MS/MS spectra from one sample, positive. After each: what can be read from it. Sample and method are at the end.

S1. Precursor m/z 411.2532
411.250: 100 <C24H36NaO4+ (precursor)>; 409.204: 2; 147.116: 2 <C11H15+>;
325.254: 2; 145.101: 1 <C11H13+>; 199.149: 1;
335.236: 1 <C24H31O+ (H5NaO3 lost)>; 133.100: 1 <C10H13+>; 355.265: 1;
215.178: 1 <C16H23+>; 159.116: 1 <C12H15+>; 307.241: 1 <C23H31+>;
326.256: 1; 197.133: 1; 353.250: 1;
119.086: 1; 309.258: 1; 161.130: 1;
253.195: 1 <C19H25+>; 337.250: 1; 225.164: 1;
213.165: 1
Assignment: Ion formula C24H36NaO4+; adduct and structure open. Class: Steroids and steroid derivatives. Confidence 0.98. RT = 5.7 min

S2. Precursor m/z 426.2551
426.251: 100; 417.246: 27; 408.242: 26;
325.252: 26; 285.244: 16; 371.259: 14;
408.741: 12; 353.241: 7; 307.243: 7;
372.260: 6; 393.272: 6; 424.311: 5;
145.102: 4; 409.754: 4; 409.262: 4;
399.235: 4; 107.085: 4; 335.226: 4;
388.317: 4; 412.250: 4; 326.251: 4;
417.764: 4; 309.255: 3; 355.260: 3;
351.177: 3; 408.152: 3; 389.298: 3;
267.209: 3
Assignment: Small ions: 107.085 C8H11+. No confident formula. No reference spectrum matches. RT = 5.8 min

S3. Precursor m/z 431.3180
427.217: 100; 147.115: 49 <C11H15+>; 145.100: 42 <C11H13+>;
395.294: 42 <C27H39O2+ (2 H2O lost)>; 396.296: 28; 269.190: 27 <C19H25O+>;
325.251: 26 <C23H33O+>; 428.217: 25; 95.084: 23 <C7H11+>;
287.200: 23 <C19H27O2+>; 355.261: 23 <C24H35O2+ (C3H8O2 lost)>; 429.229: 23;
183.115: 22 <C14H15+>; 143.084: 22 <C11H11+>; 185.132: 21 <C14H17+>;
225.164: 21; 413.310: 21; 411.225: 19;
337.247: 19; 356.266: 19; 197.133: 18 <C15H17+>;
169.100: 18 <C13H13+>; 199.146: 18 <C15H19+>; 159.115: 18 <C12H15+>;
171.115: 18 <C13H15+>; 109.100: 17 <C8H13+>; 157.101: 17;
121.099: 17
Assignment: Ion formula C27H43O4+; adduct and structure open. Class: Steroids and steroid derivatives. Confidence 1.00. RT = 5.8 min.
Structure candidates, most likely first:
0.13 CC(CCCC(C)C1CCC2C3C(O)CC4CC(O)C(O)CC4(C)C3CC(O)C12C)C(=O)O as [M+H-2H2O]+
0.05 CC1=C(CCC(C)CO)OC2CC3C4CCC5CC(O)CCC5(C)C4CC(=O)C3(C)C12 as [M+H]+
0.82 not listed

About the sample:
Source: Homo sapiens
MS platform: maXis
Study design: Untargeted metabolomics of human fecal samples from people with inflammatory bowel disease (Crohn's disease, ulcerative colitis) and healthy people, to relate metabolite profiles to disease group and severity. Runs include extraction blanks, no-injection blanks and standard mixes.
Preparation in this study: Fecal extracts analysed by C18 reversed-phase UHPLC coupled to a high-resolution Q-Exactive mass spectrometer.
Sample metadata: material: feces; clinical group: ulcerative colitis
Project: IBD Severity Part 2 Human Samples
Keywords: Human, IBD, Fecal, Serum
MassIVE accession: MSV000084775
